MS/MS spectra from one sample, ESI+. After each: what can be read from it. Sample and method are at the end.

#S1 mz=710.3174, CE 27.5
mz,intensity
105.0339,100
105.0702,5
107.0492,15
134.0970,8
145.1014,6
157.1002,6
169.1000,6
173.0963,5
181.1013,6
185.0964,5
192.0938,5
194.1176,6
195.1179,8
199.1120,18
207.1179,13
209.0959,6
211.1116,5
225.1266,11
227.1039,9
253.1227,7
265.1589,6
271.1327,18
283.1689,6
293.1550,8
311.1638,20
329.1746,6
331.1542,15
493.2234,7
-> Best ion formula, uncertain: C38H48NO12+.
Peak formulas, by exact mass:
  105.0339 C7H5O+
  105.0702 C8H9+
  107.0492 C7H7O+
  145.1014 C11H13+
  173.0963 C12H13O+
  181.1013 C14H13+
  185.0964 C13H13O+
  194.1176 C11H16NO2+
  195.1179 C15H15+
  199.1120 C14H15O+
  207.1179 C16H15+
  209.0959 C15H13O+
  211.1116 C15H15O+
  253.1227 C17H17O2+
  265.1589 C19H21O+
  271.1327 C17H19O3+
  283.1689 C19H23O2+
  311.1638 C20H23O3+
  329.1746 C20H25O4+
  331.1542 C19H23O5+
  493.2234 C29H33O7+

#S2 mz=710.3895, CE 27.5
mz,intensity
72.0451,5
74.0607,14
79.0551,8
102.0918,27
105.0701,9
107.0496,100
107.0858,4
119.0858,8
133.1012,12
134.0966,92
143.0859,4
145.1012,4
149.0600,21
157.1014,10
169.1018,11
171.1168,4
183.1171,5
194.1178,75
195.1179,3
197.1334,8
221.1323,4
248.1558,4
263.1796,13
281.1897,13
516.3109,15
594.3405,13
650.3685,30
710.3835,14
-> Precursor loses C2H4O2 to 650.3685. Candidate ion formulas, none certain: C40H56NO10+ 0.51. Top candidate: [M+H]+ of C40H55NO10. Under C40H56NO10+: main product ions: 650.3685 C38H52NO8+, 516.3109 C33H42NO4+, 281.1897 C20H25O+, 263.1796 C20H23+, 197.1334 C15H17+, 194.1178 C11H16NO2+, 183.1171 C14H15+, 169.1018 C13H13+, 157.1014 C12H13+, 149.0600 C9H9O2+, 145.1012 C11H13+, 143.0859 C11H11+, 134.0966 C9H12N+, 133.1012 C10H13+, 119.0858 C9H11+, 107.0496 C7H7O+, 105.0701 C8H9+, 102.0918 C5H12NO+, 79.0551 C6H7+, 74.0607 C3H8NO+, 72.0451 C3H6NO+. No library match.

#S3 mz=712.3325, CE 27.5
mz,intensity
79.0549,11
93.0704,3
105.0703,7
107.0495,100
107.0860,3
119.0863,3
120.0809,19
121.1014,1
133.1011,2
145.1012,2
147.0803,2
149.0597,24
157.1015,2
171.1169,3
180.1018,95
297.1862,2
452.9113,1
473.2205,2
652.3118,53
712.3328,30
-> Precursor loses C2H4O2 to 652.3118. Fragments with one fitting formula: 120.0809 C8H10N+, 107.0495 C7H7O+, 105.0703 C8H9+. Candidate ion formulas, none certain: C38H50NO12+ 0.46. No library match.

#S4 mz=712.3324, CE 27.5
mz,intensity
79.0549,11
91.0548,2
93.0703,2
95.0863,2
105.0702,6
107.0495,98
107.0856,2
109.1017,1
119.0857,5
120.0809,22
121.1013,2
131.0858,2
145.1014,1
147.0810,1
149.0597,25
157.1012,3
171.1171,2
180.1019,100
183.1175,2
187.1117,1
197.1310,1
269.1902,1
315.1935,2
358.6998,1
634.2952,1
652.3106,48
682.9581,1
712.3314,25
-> Precursor loses C2H4O2 to 652.3106. Fragments with one fitting formula: 120.0809 C8H10N+, 107.0495 C7H7O+, 105.0702 C8H9+. Candidate ion formulas, none certain: C38H50NO12+ 0.44. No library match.

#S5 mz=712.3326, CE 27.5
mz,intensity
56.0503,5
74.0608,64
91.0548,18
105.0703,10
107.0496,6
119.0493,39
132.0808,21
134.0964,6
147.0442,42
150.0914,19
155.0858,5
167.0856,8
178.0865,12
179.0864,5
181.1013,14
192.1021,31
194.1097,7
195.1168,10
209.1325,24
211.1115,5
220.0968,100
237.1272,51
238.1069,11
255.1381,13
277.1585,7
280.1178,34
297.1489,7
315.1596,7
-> Fragments with one fitting formula: 150.0914 C9H12NO+, 134.0964 C9H12N+, 132.0808 C9H10N+, 107.0496 C7H7O+, 105.0703 C8H9+. No formula scored well. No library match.

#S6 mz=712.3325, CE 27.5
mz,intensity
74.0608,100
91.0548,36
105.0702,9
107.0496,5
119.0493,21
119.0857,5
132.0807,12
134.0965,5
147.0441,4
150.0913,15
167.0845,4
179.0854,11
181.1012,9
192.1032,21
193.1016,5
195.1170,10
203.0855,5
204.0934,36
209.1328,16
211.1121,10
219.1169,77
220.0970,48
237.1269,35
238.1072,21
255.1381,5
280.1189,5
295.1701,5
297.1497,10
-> Fragments with one fitting formula: 150.0913 C9H12NO+, 132.0807 C9H10N+, 105.0702 C8H9+. No formula scored well. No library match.

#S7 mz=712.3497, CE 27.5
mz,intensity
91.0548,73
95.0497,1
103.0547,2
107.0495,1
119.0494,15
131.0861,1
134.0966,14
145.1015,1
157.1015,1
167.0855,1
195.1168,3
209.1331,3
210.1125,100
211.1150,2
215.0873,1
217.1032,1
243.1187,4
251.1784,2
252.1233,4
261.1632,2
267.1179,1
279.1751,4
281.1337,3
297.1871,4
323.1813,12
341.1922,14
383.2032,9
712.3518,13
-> Best ion formula, uncertain: C43H46N5O5+.
Peak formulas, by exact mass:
  91.0548 C7H7+
  119.0494 C8H7O+
  134.0966 C9H12N+
  210.1125 C11H16NO3+
  712.3518 C43H46N5O5+ (precursor)

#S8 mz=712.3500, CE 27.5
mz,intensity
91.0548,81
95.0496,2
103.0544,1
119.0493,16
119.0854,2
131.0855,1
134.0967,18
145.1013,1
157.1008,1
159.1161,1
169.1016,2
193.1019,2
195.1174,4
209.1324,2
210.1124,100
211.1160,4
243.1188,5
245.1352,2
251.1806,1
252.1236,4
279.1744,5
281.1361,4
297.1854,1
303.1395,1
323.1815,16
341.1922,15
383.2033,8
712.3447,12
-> Best ion formula, uncertain: C43H46N5O5+.
Peak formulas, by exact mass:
  91.0548 C7H7+
  119.0493 C8H7O+
  134.0967 C9H12N+
  210.1124 C11H16NO3+
  252.1236 C13H18NO4+
  279.1744 C20H23O+
  712.3447 C43H46N5O5+ (precursor)

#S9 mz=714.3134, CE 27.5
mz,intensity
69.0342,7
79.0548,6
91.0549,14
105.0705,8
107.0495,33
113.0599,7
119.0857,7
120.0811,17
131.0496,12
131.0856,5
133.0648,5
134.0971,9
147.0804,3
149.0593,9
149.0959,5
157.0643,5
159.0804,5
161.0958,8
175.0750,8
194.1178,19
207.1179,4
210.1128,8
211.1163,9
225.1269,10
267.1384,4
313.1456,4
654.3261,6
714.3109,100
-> Fragments with one fitting formula: 161.0958 C11H13O+, 149.0959 C10H13O+, 131.0856 C10H11+, 120.0811 C8H10N+, 119.0857 C9H11+, 113.0599 C6H9O2+, 107.0495 C7H7O+, 79.0548 C6H7+. No formula scored well. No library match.

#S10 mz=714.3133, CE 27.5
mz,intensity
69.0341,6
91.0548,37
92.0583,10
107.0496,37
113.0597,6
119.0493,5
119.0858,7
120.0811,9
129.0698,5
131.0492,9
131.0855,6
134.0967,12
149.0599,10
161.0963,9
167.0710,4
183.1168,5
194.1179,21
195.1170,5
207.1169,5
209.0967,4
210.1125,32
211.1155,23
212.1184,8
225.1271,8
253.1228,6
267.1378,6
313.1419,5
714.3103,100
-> Fragments with one fitting formula: 134.0967 C9H12N+, 131.0855 C10H11+, 129.0698 C10H9+, 120.0811 C8H10N+, 119.0858 C9H11+, 113.0597 C6H9O2+, 107.0496 C7H7O+. No formula scored well. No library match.

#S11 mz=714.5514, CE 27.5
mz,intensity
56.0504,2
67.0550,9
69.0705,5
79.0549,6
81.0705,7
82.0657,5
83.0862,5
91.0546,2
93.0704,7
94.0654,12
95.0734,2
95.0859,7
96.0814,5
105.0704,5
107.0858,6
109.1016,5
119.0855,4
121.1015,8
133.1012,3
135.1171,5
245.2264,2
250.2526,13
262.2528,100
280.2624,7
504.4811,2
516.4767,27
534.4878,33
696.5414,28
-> A weak lead: HexCer 34:2;O3, C40H75NO9, [M+H]+.
Peak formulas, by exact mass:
  67.0550 C5H7+
  69.0705 C5H9+
  79.0549 C6H7+
  81.0705 C6H9+
  82.0657 C5H8N+
  83.0862 C6H11+
  93.0704 C7H9+
  94.0654 C6H8N+
  95.0859 C7H11+
  96.0814 C6H10N+
  105.0704 C8H9+
  107.0858 C8H11+
  109.1016 C8H13+
  119.0855 C9H11+
  121.1015 C9H13+
  135.1171 C10H15+
  250.2526 C17H32N+
  262.2528 C18H32N+
  516.4767 C34H62NO2+
  534.4878 C34H64NO3+
  696.5414 C40H74NO8+

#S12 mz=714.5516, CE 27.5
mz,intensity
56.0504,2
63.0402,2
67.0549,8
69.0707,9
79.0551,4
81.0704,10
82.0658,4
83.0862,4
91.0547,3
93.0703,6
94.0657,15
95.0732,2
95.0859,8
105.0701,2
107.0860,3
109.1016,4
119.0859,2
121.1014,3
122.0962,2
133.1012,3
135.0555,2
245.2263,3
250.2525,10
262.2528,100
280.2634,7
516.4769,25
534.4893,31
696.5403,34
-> A weak lead: HexCer 34:2;O3, C40H75NO9, [M+H]+.
Peak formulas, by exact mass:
  67.0549 C5H7+
  69.0707 C5H9+
  81.0704 C6H9+
  82.0658 C5H8N+
  93.0703 C7H9+
  94.0657 C6H8N+
  95.0859 C7H11+
  250.2525 C17H32N+
  262.2528 C18H32N+
  280.2634 C18H34NO+
  516.4769 C34H62NO2+
  534.4893 C34H64NO3+
  696.5403 C40H74NO8+

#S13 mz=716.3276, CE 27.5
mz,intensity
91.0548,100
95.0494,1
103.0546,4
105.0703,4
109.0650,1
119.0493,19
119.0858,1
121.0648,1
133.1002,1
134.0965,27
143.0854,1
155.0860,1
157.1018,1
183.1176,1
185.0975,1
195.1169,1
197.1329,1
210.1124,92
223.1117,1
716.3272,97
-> Best ion formula, uncertain: C37H50NO13+.
Peak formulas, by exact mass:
  91.0548 C7H7+
  105.0703 C8H9+
  119.0493 C8H7O+
  134.0965 C9H12N+
  210.1124 C11H16NO3+
  716.3272 C37H50NO13+ (precursor)

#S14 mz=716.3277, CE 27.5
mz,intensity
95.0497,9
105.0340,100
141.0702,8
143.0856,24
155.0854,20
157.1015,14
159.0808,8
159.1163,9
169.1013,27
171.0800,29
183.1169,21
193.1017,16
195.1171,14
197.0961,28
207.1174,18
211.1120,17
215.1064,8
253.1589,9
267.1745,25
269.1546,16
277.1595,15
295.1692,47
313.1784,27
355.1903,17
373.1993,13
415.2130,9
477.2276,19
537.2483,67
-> C37H50NO13+; most likely C37H46O13 as [M+NH4]+. No structure assigned.
Peak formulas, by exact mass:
  95.0497 C6H7O+
  105.0340 C7H5O+
  141.0702 C11H9+
  143.0856 C11H11+
  155.0854 C12H11+
  157.1015 C12H13+
  159.0808 C11H11O+
  159.1163 C12H15+
  169.1013 C13H13+
  171.0800 C12H11O+
  183.1169 C14H15+
  193.1017 C15H13+
  195.1171 C15H15+
  197.0961 C14H13O+
  207.1174 C16H15+
  211.1120 C15H15O+
  215.1064 C14H15O2+
  253.1589 C18H21O+
  267.1745 C19H23O+
  269.1546 C18H21O2+
  277.1595 C20H21O+
  295.1692 C20H23O2+
  355.1903 C22H27O4+
  415.2130 C24H31O6+
  477.2276 C29H33O6+
  537.2483 C31H37O8+
Possible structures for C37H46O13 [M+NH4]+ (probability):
  CC(=O)OC1CC2C(OC(=O)c3ccccc3)C3C4(OC(C)=O)COC4CC(OC(C)=O)C3(C)C(OC(C)=O)C(OC(C)=O)C(=C1C)C2(C)C 38%
  CC(=O)CC(=O)OC1C2C(OC(=O)c3ccccc3)C(C)CC2(O)C(OC(C)=O)C2(C)C3CC(C)(C)C(=O)C3CC1(OC(C)=O)C2OC(C)=O 4%
  CC(=O)OC1C(OC(C)=O)C(C)(C)C=CC(C)C(=O)C2(OC(C)=O)CC(C)C(OC(=O)c3ccccc3)C2=CC(C)(OC(C)=O)C1OC(C)=O 3%
  none of these 55%

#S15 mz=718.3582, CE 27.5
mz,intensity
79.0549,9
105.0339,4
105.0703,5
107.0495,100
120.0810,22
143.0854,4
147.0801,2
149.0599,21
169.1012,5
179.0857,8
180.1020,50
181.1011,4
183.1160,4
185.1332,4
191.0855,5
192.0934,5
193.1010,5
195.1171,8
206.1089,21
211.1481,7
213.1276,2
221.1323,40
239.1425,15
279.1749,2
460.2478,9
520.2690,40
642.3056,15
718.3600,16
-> Candidate ion formulas, none certain: C41H52NO10+ 0.71. Top candidate: [M+H]+ of C41H51NO10. Under C41H52NO10+: main product ions: 642.3056 C38H44NO8+, 520.2690 C31H38NO6+, 460.2478 C29H34NO4+, 239.1425 C17H19O+, 221.1323 C17H17+, 211.1481 C16H19+, 195.1171 C15H15+, 193.1010 C15H13+, 191.0855 C15H11+, 185.1332 C14H17+, 180.1020 C10H14NO2+, 179.0857 C14H11+, 169.1012 C13H13+, 149.0599 C9H9O2+, 143.0854 C11H11+, 120.0810 C8H10N+, 107.0495 C7H7O+, 105.0703 C8H9+, 79.0549 C6H7+. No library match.

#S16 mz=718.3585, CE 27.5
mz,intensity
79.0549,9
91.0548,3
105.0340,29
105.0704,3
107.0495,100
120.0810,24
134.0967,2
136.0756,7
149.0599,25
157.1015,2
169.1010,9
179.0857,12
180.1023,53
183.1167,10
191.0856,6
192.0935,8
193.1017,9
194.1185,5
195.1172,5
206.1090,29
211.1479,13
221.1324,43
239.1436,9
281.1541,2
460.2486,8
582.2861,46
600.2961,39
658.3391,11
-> Precursor loses C2H4O2 to 658.3391. Candidate ion formulas, none certain: C41H52NO10+ 0.52. Top candidate: [M+H]+ of C41H51NO10. Under C41H52NO10+: peaks explained: 658.3391 C39H48NO8+, 600.2961 C36H42NO7+, 582.2861 C36H40NO6+, 460.2486 C29H34NO4+, 239.1436 C17H19O+, 221.1324 C17H17+, 211.1479 C16H19+, 195.1172 C15H15+, 194.1185 C11H16NO2+, 193.1017 C15H13+, 191.0856 C15H11+, 183.1167 C14H15+, 180.1023 C10H14NO2+, 179.0857 C14H11+, 169.1010 C13H13+, 149.0599 C9H9O2+, 136.0756 C8H10NO+, 120.0810 C8H10N+, 107.0495 C7H7O+, 105.0340 C7H5O+, 79.0549 C6H7+. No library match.

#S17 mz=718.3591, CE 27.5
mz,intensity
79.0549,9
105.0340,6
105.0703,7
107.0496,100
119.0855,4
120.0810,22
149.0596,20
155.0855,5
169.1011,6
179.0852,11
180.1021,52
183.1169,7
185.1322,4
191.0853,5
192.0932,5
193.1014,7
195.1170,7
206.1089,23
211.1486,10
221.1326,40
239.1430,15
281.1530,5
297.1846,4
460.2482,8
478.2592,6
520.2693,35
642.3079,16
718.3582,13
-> Candidate ion formulas, none certain: C41H52NO10+ 0.52. Top candidate: [M+H]+ of C41H51NO10. Under C41H52NO10+: assigned ions: 642.3079 C38H44NO8+, 520.2693 C31H38NO6+, 478.2592 C29H36NO5+, 460.2482 C29H34NO4+, 297.1846 C20H25O2+, 281.1530 C19H21O2+, 239.1430 C17H19O+, 221.1326 C17H17+, 211.1486 C16H19+, 195.1170 C15H15+, 193.1014 C15H13+, 191.0853 C15H11+, 185.1322 C14H17+, 183.1169 C14H15+, 180.1021 C10H14NO2+, 179.0852 C14H11+, 169.1011 C13H13+, 155.0855 C12H11+, 149.0596 C9H9O2+, 120.0810 C8H10N+, 119.0855 C9H11+, 107.0496 C7H7O+, 105.0703 C8H9+, 105.0340 C7H5O+, 79.0549 C6H7+. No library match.

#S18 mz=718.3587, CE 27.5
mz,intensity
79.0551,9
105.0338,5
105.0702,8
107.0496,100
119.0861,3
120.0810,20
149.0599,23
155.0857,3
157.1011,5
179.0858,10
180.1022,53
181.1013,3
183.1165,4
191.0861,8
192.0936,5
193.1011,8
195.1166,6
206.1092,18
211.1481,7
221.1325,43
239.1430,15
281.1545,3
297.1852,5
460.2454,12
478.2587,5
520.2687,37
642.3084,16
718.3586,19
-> Candidate ion formulas, none certain: C41H52NO10+ 0.52. Top candidate: [M+H]+ of C41H51NO10. Under C41H52NO10+: fragment formulas: 642.3084 C38H44NO8+, 520.2687 C31H38NO6+, 478.2587 C29H36NO5+, 297.1852 C20H25O2+, 239.1430 C17H19O+, 221.1325 C17H17+, 211.1481 C16H19+, 195.1166 C15H15+, 193.1011 C15H13+, 191.0861 C15H11+, 183.1165 C14H15+, 180.1022 C10H14NO2+, 179.0858 C14H11+, 157.1011 C12H13+, 149.0599 C9H9O2+, 120.0810 C8H10N+, 107.0496 C7H7O+, 105.0702 C8H9+, 105.0338 C7H5O+, 79.0551 C6H7+. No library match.

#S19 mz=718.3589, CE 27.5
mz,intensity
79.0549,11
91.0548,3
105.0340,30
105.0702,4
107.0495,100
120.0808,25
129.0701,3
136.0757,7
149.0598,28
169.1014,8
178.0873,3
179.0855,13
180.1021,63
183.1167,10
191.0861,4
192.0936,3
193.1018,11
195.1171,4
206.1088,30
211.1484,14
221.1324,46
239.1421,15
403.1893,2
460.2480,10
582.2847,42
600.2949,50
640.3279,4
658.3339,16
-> Fragments with one fitting formula: 169.1014 C13H13+, 136.0757 C8H10NO+, 120.0808 C8H10N+, 107.0495 C7H7O+. Candidate ion formulas, none certain: C41H52NO10+ 0.49. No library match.

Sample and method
Species named by the depositors: Taxus wallichiana var. chinensis
MS platform: Q Exactive
Dataset: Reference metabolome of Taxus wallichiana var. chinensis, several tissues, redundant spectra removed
